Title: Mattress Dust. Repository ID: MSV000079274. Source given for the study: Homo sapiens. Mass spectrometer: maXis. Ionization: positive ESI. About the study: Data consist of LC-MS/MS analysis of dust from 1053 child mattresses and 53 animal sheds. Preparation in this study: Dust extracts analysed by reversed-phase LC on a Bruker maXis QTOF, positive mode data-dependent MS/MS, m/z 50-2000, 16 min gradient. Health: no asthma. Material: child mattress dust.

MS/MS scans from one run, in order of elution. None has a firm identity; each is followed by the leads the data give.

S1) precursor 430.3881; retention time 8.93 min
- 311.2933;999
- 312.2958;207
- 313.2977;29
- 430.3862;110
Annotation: Tentatively bis(2-hydroxyethyl)-methyl-(2-octadecanoyloxyethyl)azanium, CCCCCCCCCCCCCCCCCC(=O)OCC[N+](C)(CCO)CCO or a related isomer (C25H52NO4, [M]+). (p = 0.62).
Annotated peaks: m/z 311.2933 C20H39O2+; m/z 430.3862 precursor
Possible structures (probability): 0.62 bis(2-hydroxyethyl)-methyl-(2-octadecanoyloxyethyl)azanium, CCCCCCCCCCCCCCCCCC(=O)OCC[N+](C)(CCO)CCO as [M]+; 0.04 2-(2-prop-2-enoxyethoxy)ethyl octadecanoate, C=CCOCCOCCOC(=O)CCCCCCCCCCCCCCCCC as [M+NH4]+; 0.03 2-[2-[2-(methylamino)ethoxy]ethoxy]ethyl octadecanoate, CCCCCCCCCCCCCCCCCC(=O)OCCOCCOCCNC as [M+H]+; 0.31 none of these

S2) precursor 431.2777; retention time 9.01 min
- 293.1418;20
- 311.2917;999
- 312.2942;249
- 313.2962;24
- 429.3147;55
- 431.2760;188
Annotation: Ion formula probably C26H39O5+. This scan alone may not settle the call.

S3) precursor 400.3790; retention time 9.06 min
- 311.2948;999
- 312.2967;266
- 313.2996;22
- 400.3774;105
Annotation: Tentatively 2-hydroxyethyl-dimethyl-(2-octadecanoyloxyethyl)azanium, CCCCCCCCCCCCCCCCCC(=O)OCC[N+](C)(C)CCO or a related isomer (C24H50NO3, [M]+). (p = 0.59).
Annotated peaks: m/z 311.2948 C20H39O2+ (loss of C4H11NO); m/z 400.3774 precursor
Possible structures for C24H50NO3 [M]+ (probability): 0.59 2-hydroxyethyl-dimethyl-(2-octadecanoyloxyethyl)azanium, CCCCCCCCCCCCCCCCCC(=O)OCC[N+](C)(C)CCO; 0.41 none of these

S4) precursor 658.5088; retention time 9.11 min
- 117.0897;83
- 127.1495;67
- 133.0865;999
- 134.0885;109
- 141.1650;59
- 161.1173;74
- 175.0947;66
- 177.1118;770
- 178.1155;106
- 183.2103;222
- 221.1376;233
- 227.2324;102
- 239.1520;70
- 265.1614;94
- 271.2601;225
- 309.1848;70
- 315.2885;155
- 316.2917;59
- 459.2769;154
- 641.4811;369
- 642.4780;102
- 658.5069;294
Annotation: Tentatively C13-Alcohol-10-ethoxylate, CCCCCCCCCCCCCOCCOCCOCCOCCOCCOCCOCCOCCOCCOCCO or a related isomer (C33H68O11, [M+NH4]+). Class: Organooxygen compounds. (p = 0.52).
Annotated peaks: m/z 117.0897 C6H13O2+; m/z 127.1495 C9H19+; m/z 141.1650 C10H21+; m/z 161.1173 C8H17O3+; m/z 175.0947 C8H15O4+; m/z 183.2103 C13H27+; m/z 221.1376 C10H21O5+; m/z 271.2601 C17H35O2+; m/z 309.1848 C21H25O2+; m/z 315.2885 C19H39O3+; m/z 459.2769 C20H43O11+; m/z 641.4811 C33H69O11+ (loss of NH3); m/z 642.4780 C32H68NO11+ (loss of CH4); m/z 658.5069 precursor
Possible structures for C33H68O11 [M+NH4]+ (probability): 0.41 C13-Alcohol-10-ethoxylate, CCCCCCCCCCCCCOCCOCCOCCOCCOCCOCCOCCOCCOCCOCCO; 0.04 CC(C)CCCCCCCCCCOCCOCCOCCOCCOCCOCCOCCOCCOCCOCCO; 0.55 none of these

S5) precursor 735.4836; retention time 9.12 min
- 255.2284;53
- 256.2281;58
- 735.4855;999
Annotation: Ion formula C36H72NaO13+; adduct and structure open. Another ion of the same compound would help confirm this.

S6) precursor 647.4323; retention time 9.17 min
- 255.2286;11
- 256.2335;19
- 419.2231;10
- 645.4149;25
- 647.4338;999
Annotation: Ion formula C32H64NaO11+; adduct and structure open. Another ion of the same compound would help confirm this.

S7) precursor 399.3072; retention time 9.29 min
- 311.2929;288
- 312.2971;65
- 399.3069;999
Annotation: Tentatively 2-[2-[2-(2-tridecan-7-yloxyethoxy)ethoxy]ethoxy]ethanol, CCCCCCC(CCCCCC)OCCOCCOCCOCCO or a related isomer (C21H44O5, [M+Na]+). Class: Organooxygen compounds. Another ion of the same compound would help confirm this. (p = 0.52).
Annotated peaks: m/z 311.2929 C20H39O2+ (loss of CH5NaO3); m/z 399.3069 precursor

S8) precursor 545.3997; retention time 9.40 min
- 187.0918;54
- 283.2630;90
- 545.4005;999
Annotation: Likely formula C28H58O8 ([M+Na]+, ion C28H58NaO8+). Another ion of the same compound would help confirm this. (p = 0.75).
Annotated peaks: m/z 187.0918 C7H16NaO4+; m/z 283.2630 C18H35O2+; m/z 545.4005 precursor

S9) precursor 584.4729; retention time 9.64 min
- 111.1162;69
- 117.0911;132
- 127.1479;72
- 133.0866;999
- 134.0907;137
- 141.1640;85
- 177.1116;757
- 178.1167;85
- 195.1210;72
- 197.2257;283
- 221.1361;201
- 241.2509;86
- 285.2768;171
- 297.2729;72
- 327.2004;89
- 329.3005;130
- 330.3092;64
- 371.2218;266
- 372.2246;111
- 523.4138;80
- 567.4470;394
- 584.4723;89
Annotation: Tentatively CCCCCCCCCCCCCCOCCOCCOCCOCCOCCOCCOCCOCCO or a related isomer (C30H62O9, [M+NH4]+). Class: Organooxygen compounds. (p = 0.52).
Annotated peaks: m/z 111.1162 C8H15+; m/z 117.0911 C6H13O2+; m/z 127.1479 C9H19+; m/z 141.1640 C10H21+; m/z 195.1210 C8H19O5+; m/z 197.2257 C14H29+; m/z 221.1361 C10H21O5+; m/z 241.2509 C16H33O+; m/z 285.2768 C18H37O2+; m/z 327.2004 C14H31O8+; m/z 567.4470 C30H63O9+ (loss of NH3); m/z 584.4723 precursor
Possible structures for C30H62O9 [M+NH4]+ (probability): 0.52 CCCCCCCCCCCCCCOCCOCCOCCOCCOCCOCCOCCOCCO; 0.48 none of these

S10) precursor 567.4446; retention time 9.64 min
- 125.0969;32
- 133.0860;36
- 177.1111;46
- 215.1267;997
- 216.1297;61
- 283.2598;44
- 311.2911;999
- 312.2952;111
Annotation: Likely formula C30H62O9 ([M+H]+, ion C30H63O9+). This scan alone may not settle the call. (p = 0.70).
Annotated peaks: m/z 215.1267 C11H19O4+; m/z 283.2598 C18H35O2+; m/z 311.2911 C20H39O2+
Possible structures for C30H62O9 [M+H]+ (probability): 0.31 CCCCCCCCCCCCCCOCCOCCOCCOCCOCCOCCOCCOCCO; 0.69 none of these

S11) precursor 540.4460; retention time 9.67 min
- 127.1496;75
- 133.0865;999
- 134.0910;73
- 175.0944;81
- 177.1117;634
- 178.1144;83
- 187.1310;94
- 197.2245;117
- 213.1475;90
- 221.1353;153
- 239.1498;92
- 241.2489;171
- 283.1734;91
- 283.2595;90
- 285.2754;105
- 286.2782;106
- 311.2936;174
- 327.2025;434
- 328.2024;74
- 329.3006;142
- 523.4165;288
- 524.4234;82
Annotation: Likely formula C28H58O8 ([M+NH4]+, ion C28H62NO8+). Class: Organooxygen compounds. This scan alone may not settle the call. (p = 0.83).
Annotated peaks: m/z 127.1496 C9H19+; m/z 175.0944 C8H15O4+; m/z 187.1310 C10H19O3+; m/z 197.2245 C14H29+; m/z 213.1475 C12H21O3+; m/z 239.1498 C10H23O6+; m/z 283.1734 C12H27O7+; m/z 285.2754 C18H37O2+; m/z 327.2025 C14H31O8+; m/z 523.4165 C28H59O8+ (loss of NH3)
Possible structures for C28H58O8 [M+NH4]+ (probability): 0.36 CCCCCCCCCCCCCCOCCOCCOCCOCCOCCOCCOCCO; 0.64 none of these

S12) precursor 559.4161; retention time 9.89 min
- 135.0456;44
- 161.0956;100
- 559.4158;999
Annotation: Ion formula probably C29H60NaO8+. Class: Organooxygen compounds. This scan alone may not settle the call. (p = 0.72).
Annotated peaks: m/z 135.0456 C8H7O2+; m/z 161.0956 C11H13O+; m/z 559.4158 precursor
Possible structures for C29H60O8 [M+Na]+ (probability): 0.23 CCCCCCCCCCCCCOCCOCCOCCOCCOCCOCCOCCOCC; 0.09 CCCCCCCCCCCCCCCOCCOCCOCCOCCOCCOCCOCCO; 0.68 none of these

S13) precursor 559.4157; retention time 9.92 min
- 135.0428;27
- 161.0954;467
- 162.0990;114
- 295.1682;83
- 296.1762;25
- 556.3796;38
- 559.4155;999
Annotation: Ion formula probably C29H60NaO8+. Class: Organooxygen compounds. This scan alone may not settle the call. (p = 0.72).
Possible structures for C29H60O8 [M+Na]+ (probability): 0.23 CCCCCCCCCCCCCOCCOCCOCCOCCOCCOCCOCCOCC; 0.09 CCCCCCCCCCCCCCCOCCOCCOCCOCCOCCOCCOCCO; 0.68 none of these

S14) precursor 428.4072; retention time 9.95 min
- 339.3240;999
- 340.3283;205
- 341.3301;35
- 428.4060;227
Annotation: Likely formula C26H54NO3 ([M]+, ion C26H54NO3+). (p = 0.81).
Annotated peaks: m/z 339.3240 C22H43O2+ (loss of C4H11NO); m/z 428.4060 precursor
Possible structures for C26H54NO3 [M]+ (probability): 0.17 CCCCCCCCCCCCCCCCCCCC(=O)OCC[N+](C)(C)CCO (in silico); 0.83 none of these

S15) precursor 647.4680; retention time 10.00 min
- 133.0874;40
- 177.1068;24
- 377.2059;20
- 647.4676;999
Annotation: Ion formula probably C33H68NaO10+. This scan alone may not settle the call.

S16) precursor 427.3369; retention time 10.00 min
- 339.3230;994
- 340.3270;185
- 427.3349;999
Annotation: Tentatively 2-[2-[2-(2-pentadecoxyethoxy)ethoxy]ethoxy]ethanol, CCCCCCCCCCCCCCCOCCOCCOCCOCCO or a related isomer (C23H48O5, [M+Na]+). Class: Organooxygen compounds. Another ion of the same compound would help confirm this. (p = 0.60).
Annotated peaks: m/z 339.3230 C22H43O2+ (loss of CH5NaO3); m/z 427.3349 precursor

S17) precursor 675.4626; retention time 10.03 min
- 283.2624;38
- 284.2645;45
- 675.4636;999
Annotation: Ion formula C34H68NaO11+; adduct and structure open. Another ion of the same compound would help confirm this.

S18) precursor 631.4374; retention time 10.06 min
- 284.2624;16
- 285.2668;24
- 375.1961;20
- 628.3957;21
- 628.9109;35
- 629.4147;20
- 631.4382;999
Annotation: Ion formula C32H64NaO10+; adduct and structure open. Another ion of the same compound would help confirm this.

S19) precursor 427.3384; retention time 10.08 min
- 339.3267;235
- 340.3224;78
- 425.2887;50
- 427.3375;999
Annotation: Tentatively 2-[2-[2-(2-pentadecoxyethoxy)ethoxy]ethoxy]ethanol, CCCCCCCCCCCCCCCOCCOCCOCCOCCO or a related isomer (C23H48O5, [M+Na]+). Class: Organooxygen compounds. Another ion of the same compound would help confirm this. (p = 0.64).
Annotated peaks: m/z 339.3267 C22H43O2+ (loss of CH5NaO3); m/z 427.3375 precursor

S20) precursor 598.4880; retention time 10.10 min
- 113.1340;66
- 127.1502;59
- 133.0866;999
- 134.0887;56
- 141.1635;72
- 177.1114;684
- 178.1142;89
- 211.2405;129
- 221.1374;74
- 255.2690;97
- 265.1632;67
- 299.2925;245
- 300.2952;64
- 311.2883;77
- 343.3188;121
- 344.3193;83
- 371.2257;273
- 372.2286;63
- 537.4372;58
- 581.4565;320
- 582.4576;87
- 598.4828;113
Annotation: Tentatively CCCCCCCCCCCCCCCOCCOCCOCCOCCOCCOCCOCCOCCO or a related isomer (C31H64O9, [M+NH4]+). Class: Organooxygen compounds. (p = 0.51).
Annotated peaks: m/z 113.1340 C8H17+; m/z 141.1635 C10H21+; m/z 211.2405 C15H31+; m/z 255.2690 C17H35O+; m/z 265.1632 C12H25O6+; m/z 299.2925 C19H39O2+; m/z 371.2257 C16H35O9+; m/z 537.4372 C29H61O8+ (loss of C2H7NO); m/z 581.4565 C31H65O9+ (loss of NH3); m/z 598.4828 precursor
Possible structures for C31H64O9 [M+NH4]+ (probability): 0.41 CCCCCCCCCCCCCCCOCCOCCOCCOCCOCCOCCOCCOCCO; 0.59 none of these

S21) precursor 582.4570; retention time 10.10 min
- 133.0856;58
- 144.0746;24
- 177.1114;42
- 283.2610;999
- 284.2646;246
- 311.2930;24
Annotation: [M+NH4]+ of C30H60O9; probably CCCCCCCCCCCCCCCC(=O)OCCOCCOCCOCCOCCOCCOCCO or a near isomer. Class: Fatty Acyls. (p = 0.74).
Annotated peaks: m/z 283.2610 C18H35O2+
Possible structures for C30H60O9 [M+NH4]+ (probability): 0.74 CCCCCCCCCCCCCCCC(=O)OCCOCCOCCOCCOCCOCCOCCO; 0.26 none of these

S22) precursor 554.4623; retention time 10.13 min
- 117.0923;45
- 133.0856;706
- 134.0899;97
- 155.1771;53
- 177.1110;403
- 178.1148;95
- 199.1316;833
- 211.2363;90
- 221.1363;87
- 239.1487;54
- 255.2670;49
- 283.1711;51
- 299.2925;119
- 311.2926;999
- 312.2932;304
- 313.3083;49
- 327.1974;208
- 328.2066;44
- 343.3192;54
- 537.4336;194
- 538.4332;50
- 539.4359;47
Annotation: Likely formula C29H60O8 ([M+NH4]+, ion C29H64NO8+). Class: Organooxygen compounds. This scan alone may not settle the call. (p = 0.93).
Annotated peaks: m/z 117.0923 C6H13O2+; m/z 199.1316 C11H19O3+; m/z 239.1487 C10H23O6+; m/z 255.2670 C17H35O+; m/z 299.2925 C19H39O2+; m/z 327.1974 C14H31O8+; m/z 537.4336 C29H61O8+ (loss of NH3); m/z 538.4332 C28H60NO8+ (loss of CH4)
Possible structures for C29H60O8 [M+NH4]+ (probability): 0.49 CCCCCCCCCCCCCCCOCCOCCOCCOCCOCCOCCOCCO; 0.51 none of these
